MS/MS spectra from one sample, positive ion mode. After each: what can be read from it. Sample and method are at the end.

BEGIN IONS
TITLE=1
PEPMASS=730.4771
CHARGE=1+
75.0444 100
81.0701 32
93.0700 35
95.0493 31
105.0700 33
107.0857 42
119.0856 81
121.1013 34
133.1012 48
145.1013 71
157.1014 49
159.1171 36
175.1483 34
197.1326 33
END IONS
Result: Low-mass fragments fit 159.1171 C12H15+, 157.1014 C12H13+, 145.1013 C11H13+, 133.1012 C10H13+, 121.1013 C9H13+, 119.0856 C9H11+, 107.0857 C8H11+, 105.0700 C8H9+, 95.0493 C6H7O+, 93.0700 C7H9+, 81.0701 C6H9+, 75.0444 C3H7O2+. Ranked ion formulas (unconfirmed): C38H68NO12+ 0.13. Observed at 6.9 min.

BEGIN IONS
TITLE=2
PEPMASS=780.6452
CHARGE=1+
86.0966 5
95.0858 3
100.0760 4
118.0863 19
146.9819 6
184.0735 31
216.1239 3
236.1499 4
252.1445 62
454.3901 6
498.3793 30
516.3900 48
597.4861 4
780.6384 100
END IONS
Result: Low-mass fragments fit 118.0863 C5H12NO2+, 100.0760 C5H10NO+, 95.0858 C7H11+, 86.0966 C5H12N+. Observed at 7.2 min.

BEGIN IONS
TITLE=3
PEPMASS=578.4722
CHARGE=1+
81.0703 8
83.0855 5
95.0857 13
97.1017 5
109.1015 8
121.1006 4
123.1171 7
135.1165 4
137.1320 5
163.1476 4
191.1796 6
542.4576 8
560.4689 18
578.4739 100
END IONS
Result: Tentative composition C32H65O8+. The selected precursor is its M+1 isotope peak. Observed at 7.1 min.

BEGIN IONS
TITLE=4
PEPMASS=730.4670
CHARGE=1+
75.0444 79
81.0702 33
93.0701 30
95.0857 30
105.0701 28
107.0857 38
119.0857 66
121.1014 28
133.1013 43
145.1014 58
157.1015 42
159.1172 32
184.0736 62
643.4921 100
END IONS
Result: Low-mass fragments fit 159.1172 C12H15+, 157.1015 C12H13+, 145.1014 C11H13+, 133.1013 C10H13+, 121.1014 C9H13+, 119.0857 C9H11+, 107.0857 C8H11+, 105.0701 C8H9+, 95.0857 C7H11+, 93.0701 C7H9+, 81.0702 C6H9+, 75.0444 C3H7O2+. Observed at 7.0 min.

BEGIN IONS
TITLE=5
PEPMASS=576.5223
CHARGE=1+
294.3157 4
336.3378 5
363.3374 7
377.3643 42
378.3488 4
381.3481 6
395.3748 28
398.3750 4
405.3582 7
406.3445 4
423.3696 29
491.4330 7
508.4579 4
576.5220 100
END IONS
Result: No confident match or formula. Observed at 7.0 min.

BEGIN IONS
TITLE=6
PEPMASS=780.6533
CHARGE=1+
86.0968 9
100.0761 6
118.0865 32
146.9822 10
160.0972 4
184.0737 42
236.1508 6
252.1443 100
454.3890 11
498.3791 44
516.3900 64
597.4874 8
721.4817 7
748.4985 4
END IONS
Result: Low-mass fragments fit 118.0865 C5H12NO2+, 100.0761 C5H10NO+, 86.0968 C5H12N+. Observed at 7.3 min.

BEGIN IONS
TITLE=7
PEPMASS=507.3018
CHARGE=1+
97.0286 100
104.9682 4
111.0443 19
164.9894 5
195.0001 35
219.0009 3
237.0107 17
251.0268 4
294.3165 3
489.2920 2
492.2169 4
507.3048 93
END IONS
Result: Low-mass fragments fit 111.0443 C6H7O2+, 97.0286 C5H5O2+. Observed at 7.1 min.

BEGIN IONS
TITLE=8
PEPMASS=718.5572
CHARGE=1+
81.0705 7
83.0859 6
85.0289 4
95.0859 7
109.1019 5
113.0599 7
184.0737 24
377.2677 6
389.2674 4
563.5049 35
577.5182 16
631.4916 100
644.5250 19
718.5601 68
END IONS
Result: Low-mass fragments fit 113.0599 C6H9O2+, 95.0859 C7H11+, 83.0859 C6H11+, 81.0705 C6H9+. Observed at 7.1 min.

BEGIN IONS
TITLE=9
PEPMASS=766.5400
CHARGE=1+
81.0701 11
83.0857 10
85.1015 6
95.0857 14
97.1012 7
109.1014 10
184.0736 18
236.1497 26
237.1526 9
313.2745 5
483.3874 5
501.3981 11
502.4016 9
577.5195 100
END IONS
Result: Tentative composition C43H77NO8P+. Observed at 7.0 min.
Peaks:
81.0701 C6H9+
83.0857 C6H11+
85.1015 C6H13+
95.0857 C7H11+
97.1012 C7H13+
109.1014 C8H13+
184.0736 C5H15NO4P+
236.1497 C10H22NO5+
313.2745 C19H37O3+
502.4016 C28H57NO4P+
577.5195 C37H69O4+

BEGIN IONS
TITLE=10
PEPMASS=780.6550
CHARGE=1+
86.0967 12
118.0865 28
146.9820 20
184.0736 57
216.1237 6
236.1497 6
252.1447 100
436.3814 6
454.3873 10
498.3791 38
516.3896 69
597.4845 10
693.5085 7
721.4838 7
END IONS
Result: Low-mass fragments fit 118.0865 C5H12NO2+, 86.0967 C5H12N+. Observed at 7.0 min.

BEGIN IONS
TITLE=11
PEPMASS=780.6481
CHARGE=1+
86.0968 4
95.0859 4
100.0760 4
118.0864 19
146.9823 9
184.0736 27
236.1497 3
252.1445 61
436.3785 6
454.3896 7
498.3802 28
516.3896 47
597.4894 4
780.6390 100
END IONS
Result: Low-mass fragments fit 118.0864 C5H12NO2+, 100.0760 C5H10NO+, 95.0859 C7H11+, 86.0968 C5H12N+. Observed at 7.3 min.

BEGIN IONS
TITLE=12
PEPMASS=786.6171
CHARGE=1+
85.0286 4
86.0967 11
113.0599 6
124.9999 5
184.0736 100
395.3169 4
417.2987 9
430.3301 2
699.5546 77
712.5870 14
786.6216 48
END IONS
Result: Low-mass fragments fit 113.0599 C6H9O2+, 86.0967 C5H12N+. Observed at 7.2 min.

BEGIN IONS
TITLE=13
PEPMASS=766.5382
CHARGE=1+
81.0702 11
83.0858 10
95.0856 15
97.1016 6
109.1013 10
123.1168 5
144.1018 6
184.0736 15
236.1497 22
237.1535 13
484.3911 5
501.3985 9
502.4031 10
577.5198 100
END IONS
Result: Tentative composition C43H77NO8P+. Observed at 7.3 min.
Peaks:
81.0702 C6H9+
83.0858 C6H11+
95.0856 C7H11+
97.1016 C7H13+
109.1013 C8H13+
123.1168 C9H15+
144.1018 C7H14NO2+
184.0736 C5H15NO4P+
236.1497 C10H22NO5+
484.3911 C28H55NO3P+
502.4031 C28H57NO4P+
577.5198 C37H69O4+

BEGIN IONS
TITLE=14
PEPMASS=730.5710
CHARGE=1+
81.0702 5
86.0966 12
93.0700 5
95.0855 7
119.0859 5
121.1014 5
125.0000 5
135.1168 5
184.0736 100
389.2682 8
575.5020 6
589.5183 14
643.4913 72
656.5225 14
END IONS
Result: Low-mass fragments fit 95.0855 C7H11+, 86.0966 C5H12N+. Observed at 7.3 min.

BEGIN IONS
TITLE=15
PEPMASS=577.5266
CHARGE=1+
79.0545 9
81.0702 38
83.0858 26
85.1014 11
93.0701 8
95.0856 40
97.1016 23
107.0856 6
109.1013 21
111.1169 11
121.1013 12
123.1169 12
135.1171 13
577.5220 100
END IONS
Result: Low-mass fragments fit 135.1171 C10H15+, 123.1169 C9H15+, 121.1013 C9H13+, 111.1169 C8H15+, 109.1013 C8H13+, 107.0856 C8H11+, 97.1016 C7H13+, 95.0856 C7H11+, 93.0701 C7H9+, 85.1014 C6H13+, 83.0858 C6H11+, 81.0702 C6H9+, 79.0545 C6H7+. Observed at 7.3 min.

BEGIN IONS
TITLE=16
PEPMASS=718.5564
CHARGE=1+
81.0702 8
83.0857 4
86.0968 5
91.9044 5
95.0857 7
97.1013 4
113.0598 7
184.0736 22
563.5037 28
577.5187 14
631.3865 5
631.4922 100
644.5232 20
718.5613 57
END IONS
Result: Low-mass fragments fit 113.0598 C6H9O2+, 95.0857 C7H11+, 81.0702 C6H9+. Observed at 7.0 min.

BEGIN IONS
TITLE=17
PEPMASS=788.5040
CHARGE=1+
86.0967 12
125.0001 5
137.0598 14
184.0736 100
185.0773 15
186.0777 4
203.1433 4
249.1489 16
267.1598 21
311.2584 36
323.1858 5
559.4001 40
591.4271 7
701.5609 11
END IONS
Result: Low-mass fragments fit 86.0967 C5H12N+. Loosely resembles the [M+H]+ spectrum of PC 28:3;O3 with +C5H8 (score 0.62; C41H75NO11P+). Observed at 7.1 min.

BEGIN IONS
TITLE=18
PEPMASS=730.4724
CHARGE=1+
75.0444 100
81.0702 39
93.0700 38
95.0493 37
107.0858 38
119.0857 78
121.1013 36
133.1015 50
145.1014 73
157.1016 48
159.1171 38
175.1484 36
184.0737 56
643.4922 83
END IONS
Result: Low-mass fragments fit 159.1171 C12H15+, 157.1016 C12H13+, 145.1014 C11H13+, 133.1015 C10H13+, 121.1013 C9H13+, 119.0857 C9H11+, 107.0858 C8H11+, 95.0493 C6H7O+, 93.0700 C7H9+, 81.0702 C6H9+, 75.0444 C3H7O2+. Observed at 7.0 min.

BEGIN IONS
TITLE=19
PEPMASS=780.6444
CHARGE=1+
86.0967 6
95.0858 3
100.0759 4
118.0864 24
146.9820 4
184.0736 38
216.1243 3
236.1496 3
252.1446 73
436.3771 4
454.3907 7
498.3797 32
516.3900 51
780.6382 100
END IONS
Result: Low-mass fragments fit 118.0864 C5H12NO2+, 100.0759 C5H10NO+, 86.0967 C5H12N+. Observed at 7.1 min.

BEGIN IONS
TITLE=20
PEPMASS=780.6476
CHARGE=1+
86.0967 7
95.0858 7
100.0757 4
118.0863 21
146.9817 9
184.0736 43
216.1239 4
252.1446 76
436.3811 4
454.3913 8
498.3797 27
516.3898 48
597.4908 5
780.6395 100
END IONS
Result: Low-mass fragments fit 118.0863 C5H12NO2+, 100.0757 C5H10NO+, 95.0858 C7H11+, 86.0967 C5H12N+. Observed at 7.1 min.

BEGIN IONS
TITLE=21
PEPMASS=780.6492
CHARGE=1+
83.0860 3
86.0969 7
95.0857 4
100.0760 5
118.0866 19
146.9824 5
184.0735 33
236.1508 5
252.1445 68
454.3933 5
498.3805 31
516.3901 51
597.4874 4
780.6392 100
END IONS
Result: Low-mass fragments fit 118.0866 C5H12NO2+, 100.0760 C5H10NO+, 95.0857 C7H11+, 86.0969 C5H12N+. Observed at 7.3 min.

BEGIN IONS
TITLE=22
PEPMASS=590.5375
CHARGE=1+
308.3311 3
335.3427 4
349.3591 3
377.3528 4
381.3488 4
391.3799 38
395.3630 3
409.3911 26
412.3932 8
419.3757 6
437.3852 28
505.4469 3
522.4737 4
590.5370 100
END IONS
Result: Mass differences fit C5H8 to 522.4737. Observed at 7.1 min.

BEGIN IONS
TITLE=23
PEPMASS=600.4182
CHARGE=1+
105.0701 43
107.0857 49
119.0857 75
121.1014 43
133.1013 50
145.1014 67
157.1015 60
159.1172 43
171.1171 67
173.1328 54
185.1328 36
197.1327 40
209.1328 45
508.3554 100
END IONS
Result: Low-mass fragments fit 173.1328 C13H17+, 171.1171 C13H15+, 159.1172 C12H15+, 157.1015 C12H13+, 145.1014 C11H13+, 133.1013 C10H13+, 121.1014 C9H13+, 119.0857 C9H11+, 107.0857 C8H11+, 105.0701 C8H9+. Ranked ion formulas (unconfirmed): C36H59NO4P+ 0.24. Observed at 7.0 min.

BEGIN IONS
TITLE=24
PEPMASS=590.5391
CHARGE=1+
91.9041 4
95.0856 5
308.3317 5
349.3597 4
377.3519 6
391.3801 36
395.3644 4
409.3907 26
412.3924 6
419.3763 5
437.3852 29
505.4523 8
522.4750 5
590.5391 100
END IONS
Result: Mass differences fit C5H8 to 522.4750. Low-mass fragments fit 95.0856 C7H11+. Observed at 7.3 min.

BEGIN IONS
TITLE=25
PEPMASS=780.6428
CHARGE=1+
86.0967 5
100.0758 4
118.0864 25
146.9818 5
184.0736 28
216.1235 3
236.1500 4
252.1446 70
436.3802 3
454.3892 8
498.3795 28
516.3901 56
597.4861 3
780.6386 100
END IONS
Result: Low-mass fragments fit 118.0864 C5H12NO2+, 100.0758 C5H10NO+, 86.0967 C5H12N+. Observed at 7.2 min.

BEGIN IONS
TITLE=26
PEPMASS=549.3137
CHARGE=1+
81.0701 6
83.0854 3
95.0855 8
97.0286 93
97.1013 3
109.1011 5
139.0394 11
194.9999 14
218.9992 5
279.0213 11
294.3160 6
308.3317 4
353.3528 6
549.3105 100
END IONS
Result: Low-mass fragments fit 139.0394 C7H7O3+, 97.0286 C5H5O2+, 95.0855 C7H11+, 81.0701 C6H9+. Ranked ion formulas (unconfirmed): C24H45N4O10+ 0.15. Observed at 7.3 min.

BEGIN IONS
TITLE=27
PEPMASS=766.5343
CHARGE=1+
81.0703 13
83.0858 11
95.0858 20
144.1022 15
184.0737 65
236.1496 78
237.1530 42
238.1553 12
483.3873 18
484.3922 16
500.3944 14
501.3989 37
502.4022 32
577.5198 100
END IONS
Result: Tentative composition C43H77NO8P+. Observed at 7.1 min.
Peaks:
81.0703 C6H9+
83.0858 C6H11+
95.0858 C7H11+
144.1022 C7H14NO2+
184.0737 C5H15NO4P+
236.1496 C10H22NO5+
484.3922 C28H55NO3P+
502.4022 C28H57NO4P+
577.5198 C37H69O4+

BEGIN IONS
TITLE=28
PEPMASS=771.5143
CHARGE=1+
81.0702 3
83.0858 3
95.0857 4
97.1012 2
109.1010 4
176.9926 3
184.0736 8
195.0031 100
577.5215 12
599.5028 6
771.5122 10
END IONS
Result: Tentative composition C40H77NaO10P+. Observed at 7.3 min.
Peaks:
95.0857 C7H11+
195.0031 C3H9NaO6P+
577.5215 C37H69O4+
771.5122 C40H77NaO10P+ (precursor)

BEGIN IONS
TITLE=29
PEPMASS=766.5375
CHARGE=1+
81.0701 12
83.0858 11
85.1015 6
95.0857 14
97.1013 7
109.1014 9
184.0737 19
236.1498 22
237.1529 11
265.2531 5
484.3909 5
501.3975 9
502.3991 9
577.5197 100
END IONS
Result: Tentative composition C43H77NO8P+. Observed at 7.1 min.
Peaks:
81.0701 C6H9+
83.0858 C6H11+
85.1015 C6H13+
95.0857 C7H11+
97.1013 C7H13+
109.1014 C8H13+
184.0737 C5H15NO4P+
236.1498 C10H22NO5+
265.2531 C18H33O+
484.3909 C28H55NO3P+
577.5197 C37H69O4+

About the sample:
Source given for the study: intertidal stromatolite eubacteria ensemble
Acquired on: Q Exactive
Study design: Stromatolite samples from an intertidal pool were profiled by LC-MS/MS for natural products. Four subsamples (flags) were extracted, and one bulk extract was separated into C18 flash chromatography fractions.
Preparation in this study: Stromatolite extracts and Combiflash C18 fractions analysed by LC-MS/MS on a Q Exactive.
Material: stromatolite
Setting: intertidal pool
Flag: 10
Project: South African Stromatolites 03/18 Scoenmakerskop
